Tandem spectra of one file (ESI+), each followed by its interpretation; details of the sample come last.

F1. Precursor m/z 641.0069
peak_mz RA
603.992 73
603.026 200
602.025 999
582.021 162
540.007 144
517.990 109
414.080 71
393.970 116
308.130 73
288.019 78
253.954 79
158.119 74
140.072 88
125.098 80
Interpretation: Fragments with one fitting formula: 158.119 C8H16NO2+, 140.072 C7H10NO2+. No formula scored well. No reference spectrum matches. Retention time: 135 s.

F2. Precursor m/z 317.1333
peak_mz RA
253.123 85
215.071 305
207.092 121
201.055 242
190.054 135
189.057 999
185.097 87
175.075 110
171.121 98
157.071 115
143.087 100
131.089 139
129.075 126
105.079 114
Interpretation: Fragments with one fitting formula: 143.087 C11H11+. No formula scored well. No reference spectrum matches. Retention time: 258 s.

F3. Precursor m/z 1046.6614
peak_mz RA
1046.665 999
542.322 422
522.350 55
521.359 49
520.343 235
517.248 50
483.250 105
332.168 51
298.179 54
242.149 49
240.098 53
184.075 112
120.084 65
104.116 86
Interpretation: No formula scored well. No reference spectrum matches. Retention time: 350 s.

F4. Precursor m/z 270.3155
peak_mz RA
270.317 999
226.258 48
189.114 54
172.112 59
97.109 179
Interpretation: Composition C18H40N+; not identified further. Retention time: 409 s.

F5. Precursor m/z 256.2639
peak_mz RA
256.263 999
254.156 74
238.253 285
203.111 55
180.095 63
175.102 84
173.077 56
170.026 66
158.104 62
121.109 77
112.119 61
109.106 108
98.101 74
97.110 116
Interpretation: Best ion formula, uncertain: C16H34NO+. A better scan would help confirm this. Retention time: 475 s.

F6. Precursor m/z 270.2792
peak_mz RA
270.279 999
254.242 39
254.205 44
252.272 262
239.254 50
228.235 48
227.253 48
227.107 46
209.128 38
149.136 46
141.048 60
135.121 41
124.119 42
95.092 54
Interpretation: Best ion formula, uncertain: C17H36NO+. Retention time: 495 s.

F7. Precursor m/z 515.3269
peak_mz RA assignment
461.275 83
460.267 112
459.269 200 C27H40O4P+ (loss of C4H8)
405.205 72
404.208 152
403.204 999 C23H32O4P+
348.149 95
347.143 825 C19H24O4P+
304.222 96
291.080 518 C15H16O4P+
256.266 68
197.033 117
180.107 80
167.146 97
Interpretation: Likely formula C31H47O4P ([M+H]+, ion C31H48O4P+). Retention time: 496 s.
Ranked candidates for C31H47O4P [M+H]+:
CC(=O)CP(=O)(Oc1ccc(C(C)(C)C)cc1C(C)(C)C)Oc1ccc(C(C)(C)C)cc1C(C)(C)C (in silico): 0.06
CC(C)(C)c1cc2c(c(C(C)(C)C)c1)OP(=O)(O)Oc1c(cc(C(C)(C)C)cc1C(C)(C)C)CCC2: 0.06
other: 0.88

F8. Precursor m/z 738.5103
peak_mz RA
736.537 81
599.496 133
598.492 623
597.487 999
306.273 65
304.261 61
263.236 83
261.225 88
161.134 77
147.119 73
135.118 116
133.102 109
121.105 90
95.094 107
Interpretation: Composition C41H73NO8P+; not identified further. Retention time: 528 s.

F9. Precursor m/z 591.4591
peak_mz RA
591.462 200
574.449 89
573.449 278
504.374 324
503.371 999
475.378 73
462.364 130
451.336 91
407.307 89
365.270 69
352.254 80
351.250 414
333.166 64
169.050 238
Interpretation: No formula scored well. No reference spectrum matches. Retention time: 534 s.

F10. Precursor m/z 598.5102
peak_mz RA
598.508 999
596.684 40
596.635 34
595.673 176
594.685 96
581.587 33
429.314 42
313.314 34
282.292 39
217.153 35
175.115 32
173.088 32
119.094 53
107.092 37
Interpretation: No formula scored well. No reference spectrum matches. Retention time: 574 s.

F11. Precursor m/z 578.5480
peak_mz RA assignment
352.403 75
326.388 77
324.360 118
301.327 93
300.326 280 C19H42NO+
299.304 119
296.334 69 C20H42N+
294.280 163 C19H36NO+
284.295 301 C18H38NO+
282.283 287
277.271 239
276.269 999 C19H34N+
234.220 72
147.122 96
Interpretation: Probably Cer 37:2;O2, C37H71NO3, as [M+H]+. Retention time: 622 s.

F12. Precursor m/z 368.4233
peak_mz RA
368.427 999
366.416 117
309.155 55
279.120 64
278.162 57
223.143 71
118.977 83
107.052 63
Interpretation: Best ion formula, uncertain: C25H54N+. Retention time: 633 s.

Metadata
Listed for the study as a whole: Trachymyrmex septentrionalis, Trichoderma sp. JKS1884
Mass spectrometer: maXis
Sample: material: ants; extract: dichloromethane:methanol 2:1; treatment: PBS control; time: day 4
Project: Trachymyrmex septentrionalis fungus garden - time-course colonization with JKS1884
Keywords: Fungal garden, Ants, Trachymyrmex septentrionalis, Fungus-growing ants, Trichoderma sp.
